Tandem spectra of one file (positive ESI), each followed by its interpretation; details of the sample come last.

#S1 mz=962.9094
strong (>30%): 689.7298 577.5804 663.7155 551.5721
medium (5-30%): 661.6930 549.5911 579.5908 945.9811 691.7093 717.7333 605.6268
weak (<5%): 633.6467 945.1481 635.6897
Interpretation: The ion is C61H120NO6+. A better scan would help confirm this. Retention time: 29.7 min.

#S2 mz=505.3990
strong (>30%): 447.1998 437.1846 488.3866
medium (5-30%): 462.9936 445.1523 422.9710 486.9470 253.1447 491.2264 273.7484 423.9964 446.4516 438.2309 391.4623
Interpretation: Ion formula probably C30H53N2O4+. A better scan would help confirm this. Much of the strong signal is not assigned to this ion. Retention time: 29.5 min.

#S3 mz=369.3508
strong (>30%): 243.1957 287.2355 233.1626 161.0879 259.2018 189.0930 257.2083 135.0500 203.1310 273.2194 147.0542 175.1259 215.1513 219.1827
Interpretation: The ion is C27H45+. A better scan would help confirm this. Much of the strong signal is not assigned to this ion. Retention time: 29.5 min.

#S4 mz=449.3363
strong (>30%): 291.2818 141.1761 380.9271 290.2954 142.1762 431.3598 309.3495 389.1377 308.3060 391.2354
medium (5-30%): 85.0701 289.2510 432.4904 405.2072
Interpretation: Ion formula probably C26H45N2O4+. A better scan would help confirm this. Much of the strong signal is not assigned to this ion. Retention time: 30.0 min.

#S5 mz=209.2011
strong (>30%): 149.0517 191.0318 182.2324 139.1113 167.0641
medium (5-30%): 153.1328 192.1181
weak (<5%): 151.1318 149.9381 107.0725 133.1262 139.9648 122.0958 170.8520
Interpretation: The ion is C13H25N2+. A better scan would help confirm this. Much of the strong signal is not assigned to this ion. Retention time: 30.1 min.

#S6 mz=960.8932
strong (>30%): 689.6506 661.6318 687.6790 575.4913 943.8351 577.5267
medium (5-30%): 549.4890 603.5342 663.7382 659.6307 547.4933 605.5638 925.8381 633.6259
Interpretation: The ion is C61H118NO6+. Retention time: 29.3 min.

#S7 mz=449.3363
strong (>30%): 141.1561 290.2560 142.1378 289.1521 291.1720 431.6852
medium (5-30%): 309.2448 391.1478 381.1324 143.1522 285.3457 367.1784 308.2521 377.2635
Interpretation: Ion formula probably C26H45N2O4+. A better scan would help confirm this. Much of the strong signal is not assigned to this ion. Retention time: 29.8 min.

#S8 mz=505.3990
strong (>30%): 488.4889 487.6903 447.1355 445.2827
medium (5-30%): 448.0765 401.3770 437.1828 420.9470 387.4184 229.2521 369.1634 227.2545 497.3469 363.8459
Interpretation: Ion formula probably C30H53N2O4+. A better scan would help confirm this. Much of the strong signal is not assigned to this ion. Retention time: 29.4 min.

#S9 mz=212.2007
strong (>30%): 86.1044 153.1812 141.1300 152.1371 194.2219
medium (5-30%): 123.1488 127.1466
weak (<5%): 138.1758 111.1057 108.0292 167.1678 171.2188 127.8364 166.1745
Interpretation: Ion formula probably C13H26NO+. A better scan would help confirm this. Much of the strong signal is not assigned to this ion. Retention time: 30.1 min.

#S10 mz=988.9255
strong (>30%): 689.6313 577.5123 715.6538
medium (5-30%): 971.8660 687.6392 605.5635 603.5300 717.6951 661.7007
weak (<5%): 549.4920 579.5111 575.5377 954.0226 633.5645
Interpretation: The ion is C63H122NO6+. A better scan would help confirm this. Retention time: 29.6 min.

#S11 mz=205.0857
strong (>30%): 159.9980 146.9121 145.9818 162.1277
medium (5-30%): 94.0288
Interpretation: Ion formula probably C12H13O3+. A better scan would help confirm this. Retention time: 30.1 min.

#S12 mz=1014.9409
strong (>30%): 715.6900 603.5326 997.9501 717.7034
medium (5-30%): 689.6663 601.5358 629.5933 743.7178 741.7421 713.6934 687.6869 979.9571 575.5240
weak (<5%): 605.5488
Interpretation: The ion is C65H124NO6+. Retention time: 29.8 min.

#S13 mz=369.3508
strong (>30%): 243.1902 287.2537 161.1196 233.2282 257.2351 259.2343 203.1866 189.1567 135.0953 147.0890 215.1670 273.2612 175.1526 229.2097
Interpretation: Ion formula probably C27H45+. A better scan would help confirm this. Much of the strong signal is not assigned to this ion. Retention time: 29.4 min.

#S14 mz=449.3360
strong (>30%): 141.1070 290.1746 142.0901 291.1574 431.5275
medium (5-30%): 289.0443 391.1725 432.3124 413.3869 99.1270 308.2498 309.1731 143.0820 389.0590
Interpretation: Ion formula probably C26H45N2O4+. Much of the strong signal is not assigned to this ion. Retention time: 29.4 min.

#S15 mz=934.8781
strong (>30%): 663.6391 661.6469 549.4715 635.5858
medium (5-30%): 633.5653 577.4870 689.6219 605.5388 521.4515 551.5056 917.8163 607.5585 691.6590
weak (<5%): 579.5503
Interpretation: The ion is C59H116NO6+. Retention time: 29.4 min.

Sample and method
Sample origin: Homo sapiens
MS platform: LTQ Orbitrap Velos
Study design: Lipidomics of human cell lines to see how Zika virus infection changes host lipids, especially sphingolipids. Huh7 cells were mock or Zika infected for 24 and 48 h, HEK293T cells expressed ZIKV NS4B versus empty vector, and Huh7 cells were treated with sphingolipid synthesis inhibitors versus vehicle.
This injection: strain: Huh7 cell line; treatment: mock infection; method: positive ion mode lipidomics, LC-MS/MS; time: 48 h post infection; material: cultured cells (lipid extract)
Data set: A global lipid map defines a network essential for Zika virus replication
Keywords: lipidomics, Zika virus
